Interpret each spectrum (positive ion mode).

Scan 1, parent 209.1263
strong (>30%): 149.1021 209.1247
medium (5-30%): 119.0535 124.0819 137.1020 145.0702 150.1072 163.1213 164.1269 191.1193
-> Mass differences fit CH2O2 to 163.1213. By mass alone: 164.1269 C7H18NO3+, 163.1213 C10H15N2+. It comes off at 0.5 min.

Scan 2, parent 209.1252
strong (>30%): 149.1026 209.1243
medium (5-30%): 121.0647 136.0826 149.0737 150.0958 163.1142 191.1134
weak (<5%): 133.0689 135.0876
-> Mass differences fit H2O to 191.1134, C2H4O2 to 149.1026. It comes off at 1.5 min.

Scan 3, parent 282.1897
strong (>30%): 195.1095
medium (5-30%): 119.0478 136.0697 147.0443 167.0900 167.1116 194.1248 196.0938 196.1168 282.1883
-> Ranked ion formulas (unconfirmed): C12H28NO6+, score 0.09. It comes off at 1.5 min.

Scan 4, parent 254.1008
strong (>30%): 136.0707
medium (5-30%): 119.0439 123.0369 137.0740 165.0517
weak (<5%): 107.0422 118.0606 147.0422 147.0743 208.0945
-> Ranked ion formulas (unconfirmed): C12H16NO5+, score 0.79. Top candidate: [M+H]+ of C12H15NO5. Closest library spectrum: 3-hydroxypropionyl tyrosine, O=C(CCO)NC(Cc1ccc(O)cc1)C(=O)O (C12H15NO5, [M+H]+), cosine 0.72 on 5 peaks; too weak to name it. It comes off at 1.8 min.

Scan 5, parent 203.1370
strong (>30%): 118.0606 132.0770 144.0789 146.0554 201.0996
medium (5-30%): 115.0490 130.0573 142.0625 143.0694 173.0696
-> Ion formula probably C9H19N2O3+. The call may need more than this one scan. Some main peaks are unassigned, so the spectrum may be mixed. It comes off at 1.5 min.

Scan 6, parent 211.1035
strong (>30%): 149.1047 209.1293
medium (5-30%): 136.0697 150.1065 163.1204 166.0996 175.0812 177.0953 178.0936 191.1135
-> Mass differences fit 2 H2O to 175.0812. It comes off at 0.7 min.

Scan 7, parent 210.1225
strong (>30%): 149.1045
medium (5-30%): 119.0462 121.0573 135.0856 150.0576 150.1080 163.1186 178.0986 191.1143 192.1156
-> C10H16N3O2+; most likely C10H15N3O2 as [M+H]+. No structure assigned. Some main peaks are unassigned, so the spectrum may be mixed. It comes off at 1.1 min.

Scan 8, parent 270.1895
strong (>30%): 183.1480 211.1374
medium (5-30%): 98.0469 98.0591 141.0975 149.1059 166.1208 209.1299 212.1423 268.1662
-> By mass alone: 149.1059 C9H13N2+. It comes off at 2.2 min.

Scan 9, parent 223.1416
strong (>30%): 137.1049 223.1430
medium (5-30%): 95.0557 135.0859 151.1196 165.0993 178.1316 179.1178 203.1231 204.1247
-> Unknown. It comes off at 0.9 min.

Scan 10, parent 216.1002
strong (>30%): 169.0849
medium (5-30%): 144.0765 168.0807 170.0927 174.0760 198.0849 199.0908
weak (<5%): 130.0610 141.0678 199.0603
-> Ion formula probably C13H14NO2+. The call may need more than this one scan. Some main peaks are unassigned, so the spectrum may be mixed. It comes off at 2.2 min.

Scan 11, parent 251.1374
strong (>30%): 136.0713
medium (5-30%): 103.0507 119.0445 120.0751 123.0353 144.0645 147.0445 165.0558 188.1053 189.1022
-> Ion formula probably C13H19N2O3+. This scan alone may not settle the call. Some main peaks are unassigned, so the spectrum may be mixed. It comes off at 1.7 min.

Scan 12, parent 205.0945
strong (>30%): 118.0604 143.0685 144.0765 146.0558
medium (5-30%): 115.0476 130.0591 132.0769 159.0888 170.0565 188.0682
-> Mass differences fit NH3 to 188.0682, H2O + NH3 to 170.0565, CH2O2 to 159.0888. It comes off at 1.8 min.

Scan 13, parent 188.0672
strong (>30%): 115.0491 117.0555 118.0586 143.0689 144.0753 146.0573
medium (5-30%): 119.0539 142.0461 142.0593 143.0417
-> Mass differences fit C2H2O to 146.0573. It comes off at 1.8 min.

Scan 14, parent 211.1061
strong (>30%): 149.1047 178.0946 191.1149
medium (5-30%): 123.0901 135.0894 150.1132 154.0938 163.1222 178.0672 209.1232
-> No annotation. It comes off at 0.9 min.

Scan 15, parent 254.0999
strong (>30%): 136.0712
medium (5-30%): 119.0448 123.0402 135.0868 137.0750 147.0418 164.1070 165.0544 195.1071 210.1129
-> Ranked ion formulas (unconfirmed): C12H16NO5+, score 0.21. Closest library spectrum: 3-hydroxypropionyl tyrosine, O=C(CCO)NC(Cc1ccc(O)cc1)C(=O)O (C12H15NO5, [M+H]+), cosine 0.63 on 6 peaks; too weak to name it. It comes off at 1.5 min.

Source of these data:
Source given for the study: animalia
MS platform: maXis
Preparation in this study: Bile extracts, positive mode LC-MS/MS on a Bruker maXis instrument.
Material: bile
Method: positive mode LC-MS/MS, maXis
Data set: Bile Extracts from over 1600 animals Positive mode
